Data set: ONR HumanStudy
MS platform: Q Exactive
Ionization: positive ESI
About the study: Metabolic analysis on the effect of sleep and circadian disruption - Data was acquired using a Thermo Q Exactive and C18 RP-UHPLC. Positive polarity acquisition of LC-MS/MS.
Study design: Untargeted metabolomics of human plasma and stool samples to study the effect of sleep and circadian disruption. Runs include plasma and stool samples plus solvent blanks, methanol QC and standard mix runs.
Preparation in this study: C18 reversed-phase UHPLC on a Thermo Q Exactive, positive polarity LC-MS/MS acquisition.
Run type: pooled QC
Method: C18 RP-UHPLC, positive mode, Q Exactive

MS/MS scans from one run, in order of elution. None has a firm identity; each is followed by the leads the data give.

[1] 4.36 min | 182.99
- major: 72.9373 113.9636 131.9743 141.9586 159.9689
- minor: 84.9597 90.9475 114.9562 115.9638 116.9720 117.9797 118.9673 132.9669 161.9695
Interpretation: Likely inorganic or metal-containing ion.

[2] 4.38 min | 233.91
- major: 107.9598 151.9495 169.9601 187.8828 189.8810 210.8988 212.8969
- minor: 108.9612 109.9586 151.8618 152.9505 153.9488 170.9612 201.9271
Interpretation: Likely inorganic or metal-containing ion.

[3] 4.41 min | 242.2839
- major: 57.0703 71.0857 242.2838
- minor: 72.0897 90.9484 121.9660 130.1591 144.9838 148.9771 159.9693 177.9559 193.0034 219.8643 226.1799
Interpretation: No confident match or formula.

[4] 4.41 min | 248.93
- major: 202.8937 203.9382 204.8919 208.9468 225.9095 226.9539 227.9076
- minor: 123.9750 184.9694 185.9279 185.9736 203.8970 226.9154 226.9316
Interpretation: Likely inorganic or metal-containing ion.

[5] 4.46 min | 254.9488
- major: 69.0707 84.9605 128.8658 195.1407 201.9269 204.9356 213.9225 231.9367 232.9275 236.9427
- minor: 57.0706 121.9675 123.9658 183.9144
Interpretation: Likely inorganic or metal-containing ion.

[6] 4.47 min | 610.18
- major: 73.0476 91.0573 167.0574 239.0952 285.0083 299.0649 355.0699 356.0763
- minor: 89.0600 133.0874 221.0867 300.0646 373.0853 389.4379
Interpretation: Likely siloxane background ion.

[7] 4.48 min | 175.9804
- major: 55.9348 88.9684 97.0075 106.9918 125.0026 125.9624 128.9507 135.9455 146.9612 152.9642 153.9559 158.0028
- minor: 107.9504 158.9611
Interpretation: Likely inorganic or metal-containing ion.

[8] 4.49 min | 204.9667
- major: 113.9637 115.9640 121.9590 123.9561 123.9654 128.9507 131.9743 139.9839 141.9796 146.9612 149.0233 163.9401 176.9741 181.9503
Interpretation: Likely inorganic or metal-containing ion.

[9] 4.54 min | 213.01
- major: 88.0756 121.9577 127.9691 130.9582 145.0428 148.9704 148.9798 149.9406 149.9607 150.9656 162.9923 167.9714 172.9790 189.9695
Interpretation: Likely inorganic or metal-containing ion.

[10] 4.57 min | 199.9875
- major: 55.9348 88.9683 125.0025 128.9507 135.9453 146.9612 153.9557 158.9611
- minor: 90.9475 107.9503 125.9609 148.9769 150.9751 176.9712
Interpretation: Likely inorganic or metal-containing ion.

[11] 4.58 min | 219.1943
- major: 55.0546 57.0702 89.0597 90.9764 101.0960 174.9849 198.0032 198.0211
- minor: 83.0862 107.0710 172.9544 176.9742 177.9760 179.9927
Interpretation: No annotation.

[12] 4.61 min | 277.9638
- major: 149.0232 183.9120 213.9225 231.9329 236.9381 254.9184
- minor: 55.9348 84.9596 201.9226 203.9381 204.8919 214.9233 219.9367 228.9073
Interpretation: Likely inorganic or metal-containing ion.

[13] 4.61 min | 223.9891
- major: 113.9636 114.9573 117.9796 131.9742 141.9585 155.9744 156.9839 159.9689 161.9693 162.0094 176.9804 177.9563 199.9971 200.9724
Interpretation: Likely inorganic or metal-containing ion.

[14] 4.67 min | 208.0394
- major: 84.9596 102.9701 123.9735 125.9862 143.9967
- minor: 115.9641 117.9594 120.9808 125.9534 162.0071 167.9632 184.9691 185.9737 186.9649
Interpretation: Likely calcium adduct ion: CaC7H10N3O2+.

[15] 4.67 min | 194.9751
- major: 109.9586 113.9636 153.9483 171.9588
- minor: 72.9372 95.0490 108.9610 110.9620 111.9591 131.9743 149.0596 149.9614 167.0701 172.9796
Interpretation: Likely inorganic or metal-containing ion.

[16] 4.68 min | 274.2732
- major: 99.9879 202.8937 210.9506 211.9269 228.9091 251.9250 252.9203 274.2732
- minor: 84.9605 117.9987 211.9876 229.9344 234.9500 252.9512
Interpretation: Unknown.

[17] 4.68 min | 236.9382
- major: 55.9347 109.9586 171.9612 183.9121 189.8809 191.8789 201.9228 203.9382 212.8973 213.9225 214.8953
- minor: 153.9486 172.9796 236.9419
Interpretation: Likely inorganic or metal-containing ion.

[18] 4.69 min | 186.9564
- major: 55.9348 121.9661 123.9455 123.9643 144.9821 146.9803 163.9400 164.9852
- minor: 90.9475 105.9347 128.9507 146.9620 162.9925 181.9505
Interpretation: Likely inorganic or metal-containing ion.

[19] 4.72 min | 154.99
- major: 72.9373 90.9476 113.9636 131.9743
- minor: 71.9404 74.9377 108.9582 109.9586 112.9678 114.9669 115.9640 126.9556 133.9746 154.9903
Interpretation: Likely inorganic or metal-containing ion.

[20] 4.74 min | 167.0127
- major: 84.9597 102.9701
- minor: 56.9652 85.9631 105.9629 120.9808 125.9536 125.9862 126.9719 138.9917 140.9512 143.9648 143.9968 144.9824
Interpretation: Likely inorganic or metal-containing ion.

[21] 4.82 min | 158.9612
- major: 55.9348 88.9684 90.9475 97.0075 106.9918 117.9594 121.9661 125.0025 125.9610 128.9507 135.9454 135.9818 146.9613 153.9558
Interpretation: Likely inorganic or metal-containing ion.

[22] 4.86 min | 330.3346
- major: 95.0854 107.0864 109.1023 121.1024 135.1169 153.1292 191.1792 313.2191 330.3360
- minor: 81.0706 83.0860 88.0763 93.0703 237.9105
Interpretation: Unknown.

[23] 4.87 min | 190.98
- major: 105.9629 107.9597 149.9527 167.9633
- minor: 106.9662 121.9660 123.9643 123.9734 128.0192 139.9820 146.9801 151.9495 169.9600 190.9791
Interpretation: Likely inorganic or metal-containing ion.

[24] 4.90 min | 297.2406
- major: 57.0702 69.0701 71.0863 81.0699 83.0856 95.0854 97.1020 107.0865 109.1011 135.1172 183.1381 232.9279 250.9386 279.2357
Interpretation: Unknown.

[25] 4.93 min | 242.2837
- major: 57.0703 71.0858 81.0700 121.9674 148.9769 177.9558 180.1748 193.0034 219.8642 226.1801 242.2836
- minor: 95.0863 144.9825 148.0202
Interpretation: Unknown.

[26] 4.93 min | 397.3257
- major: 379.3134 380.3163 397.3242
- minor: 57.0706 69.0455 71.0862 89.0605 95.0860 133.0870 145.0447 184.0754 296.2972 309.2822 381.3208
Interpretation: No annotation.

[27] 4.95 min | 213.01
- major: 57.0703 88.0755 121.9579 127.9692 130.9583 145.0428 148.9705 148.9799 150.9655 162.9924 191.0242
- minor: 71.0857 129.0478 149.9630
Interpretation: Likely inorganic or metal-containing ion. A better scan would help confirm this.

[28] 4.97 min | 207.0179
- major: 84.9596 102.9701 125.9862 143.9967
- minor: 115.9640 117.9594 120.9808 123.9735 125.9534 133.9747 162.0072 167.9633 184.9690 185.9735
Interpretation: Likely inorganic or metal-containing ion.

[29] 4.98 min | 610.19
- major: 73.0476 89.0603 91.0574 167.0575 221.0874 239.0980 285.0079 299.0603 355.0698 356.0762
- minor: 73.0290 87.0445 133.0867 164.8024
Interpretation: Likely siloxane background ion.
